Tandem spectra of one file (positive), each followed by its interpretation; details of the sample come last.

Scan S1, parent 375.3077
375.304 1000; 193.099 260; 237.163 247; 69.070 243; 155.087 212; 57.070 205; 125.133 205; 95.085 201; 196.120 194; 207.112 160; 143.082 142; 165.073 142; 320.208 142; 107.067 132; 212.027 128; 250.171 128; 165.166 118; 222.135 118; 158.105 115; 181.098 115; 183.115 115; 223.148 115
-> Tentative composition C28H39+. A better scan would help confirm this. It comes off at 700 s.

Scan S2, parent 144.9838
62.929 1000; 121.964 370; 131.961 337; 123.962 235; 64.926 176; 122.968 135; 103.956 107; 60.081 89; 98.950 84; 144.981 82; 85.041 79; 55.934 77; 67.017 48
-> Reads as inorganic or metal-containing ion. It comes off at 672 s.

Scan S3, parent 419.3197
149.023 1000 C8H5O3+; 150.027 144; 375.217 133; 71.085 118 C5H11+; 357.212 109; 127.145 79; 167.032 71 C8H7O4+; 57.070 66 C4H9+; 85.100 61; 339.195 52; 398.235 46; 121.030 43
-> Ion C26H43O4+, likely [M+H]+ of C26H42O4; structure open. Likely class: Benzene and substituted derivatives. It comes off at 683 s.
Possible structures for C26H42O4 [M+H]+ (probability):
Diisononyl phthalate, CC(C)CCCCCCOC(=O)c1ccccc1C(=O)OCCCCCCC(C)C (0.10)
bis(4,6-dimethylheptyl) benzene-1,2-dicarboxylate, CC(C)CC(C)CCCOC(=O)c1ccccc1C(=O)OCCCC(C)CC(C)C (0.08)
2-(15-methylheptadecoxycarbonyl)benzoic acid, CCC(C)CCCCCCCCCCCCCCOC(=O)c1ccccc1C(=O)O (0.07)
bis(5-ethylheptyl) benzene-1,2-dicarboxylate, CCC(CC)CCCCOC(=O)c1ccccc1C(=O)OCCCCC(CC)CC (0.06)
bis(4,5-dimethylheptyl) benzene-1,2-dicarboxylate, CCC(C)C(C)CCCOC(=O)c1ccccc1C(=O)OCCCC(C)C(C)CC (0.04)
none of these (0.65)

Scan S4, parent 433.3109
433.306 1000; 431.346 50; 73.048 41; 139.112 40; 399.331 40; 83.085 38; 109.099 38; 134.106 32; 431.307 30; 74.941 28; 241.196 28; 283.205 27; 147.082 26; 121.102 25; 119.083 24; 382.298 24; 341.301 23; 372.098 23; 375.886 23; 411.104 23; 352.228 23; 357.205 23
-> Tentative composition C28H42NaO2+. This ion alone may not settle the call. It comes off at 681 s.

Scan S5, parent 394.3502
394.346 1000 C28H44N+ precursor; 134.096 860 C9H12N+; 322.253 87 C23H32N+ (piece *C(C)(C)c1ccc(Nc2ccc(C(C)(C)CC(C)(C)C)cc2)cc1); 135.099 70; 323.258 43; 106.065 37 C7H8N+
-> Likely DODPA, CC(C)(C)CC(C)(C)c1ccc(Nc2ccc(C(C)(C)CC(C)(C)C)cc2)cc1 (C28H43N, [M+H]+). Likely class: Benzene and substituted derivatives. It comes off at 692 s.
Possible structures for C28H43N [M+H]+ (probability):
DODPA, CC(C)(C)CC(C)(C)c1ccc(Nc2ccc(C(C)(C)CC(C)(C)C)cc2)cc1 (0.70)
CCCCCC(C)(C)c1ccc(Nc2ccc(C(C)(C)CCCCC)cc2)cc1 (0.12)
CCC(C)(C)C(C)(C)c1ccc(Nc2ccc(C(C)(C)C(C)(C)CC)cc2)cc1 (0.04)
none of these (0.14)

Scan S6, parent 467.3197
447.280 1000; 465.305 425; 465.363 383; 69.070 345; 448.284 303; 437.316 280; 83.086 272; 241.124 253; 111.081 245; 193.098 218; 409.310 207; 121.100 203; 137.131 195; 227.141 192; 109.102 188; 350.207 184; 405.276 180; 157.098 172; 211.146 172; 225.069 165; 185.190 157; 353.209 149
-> By mass alone: 121.100 C9H13+, 111.081 C7H11O+, 83.086 C6H11+, 69.070 C5H9+. No confident formula. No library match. It comes off at 665 s.

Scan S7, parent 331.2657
331.263 1000 C22H35O2+ precursor; 69.070 131 C5H9+; 175.112 122 C12H15O+ (loss of C10H20O); 83.087 68; 91.054 56 C7H7+; 147.079 52; 229.159 48 C16H21O+ (loss of C6H14O); 215.143 46 C15H19O+ (loss of C7H16O); 173.098 40; 81.070 39 C6H9+; 121.064 39 C8H9O+; 125.131 39; 191.102 39; 207.138 37 C13H19O2+ (loss of C9H16); 211.148 35; 109.101 30 C8H13+; 95.086 28 C7H11+; 135.117 27 C10H15+ (loss of C12H20O2); 105.069 27 C8H9+; 119.056 27; 173.134 26; 119.086 25
-> Tentative composition C22H35O2+. It comes off at 660 s.

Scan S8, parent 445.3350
69.070 1000 C5H9+; 125.132 838 C9H17+; 427.320 836 C28H43O3+ (loss of H2O); 409.310 429 C28H41O2+ (loss of 2 H2O); 285.185 413 C19H25O2+ (loss of C9H20O2); 133.101 340 C10H13+; 83.085 301 C6H11+; 145.101 298 C11H13+; 445.329 297 C28H45O4+ precursor; 193.122 274 C12H17O2+; 303.194 265 C19H27O3+ (loss of C9H18O); 428.322 249; 107.085 218 C8H11+; 93.071 182 C7H9+; 131.085 166 C10H11+; 383.330 159 C27H43O+ (loss of CH2O3); 121.102 158 C9H13+; 147.117 157 C11H15+; 317.247 153 C21H33O2+ (loss of C7H12O2); 257.189 149 C18H25O+ (loss of C10H20O3); 159.117 142 C12H15+; 119.086 141 C9H11+
-> Ion C28H45O4+, likely [M+H]+ of C28H44O4; structure open. It comes off at 677 s.
Possible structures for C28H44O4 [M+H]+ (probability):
3beta,5alpha,9alpha-trihydroxyergosta-7,22-dien-6-one, CC(C)C(C)C=CC(C)C1CCC2C3=CC(=O)C4(O)CC(O)CCC4(C)C3(O)CCC21C (0.33)
CC(C)C(C)C=CC(C)C1CCC2C3(CCC12C)CC(=O)C1(O)CC(O)CCC1(C)C3=O (0.08)
CC(C)C(C)C=CC(C)C1CCC2C1(C)CCC1C23OOC2(C=C3O)CC(O)CCC12C (0.07)
5,9-Epidioxy-3-hydroxyergost-7-en-6-one, CC(C)C(C)CCC(C)C1CCC2C3=CC(=O)C45CC(O)CCC4(C)C3(CCC21C)OO5 (0.03)
none of these (0.49)

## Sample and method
Organism: Stachybotrys
Acquired on: Xevo G2 Q-Tof
Project: Stachybotrys at
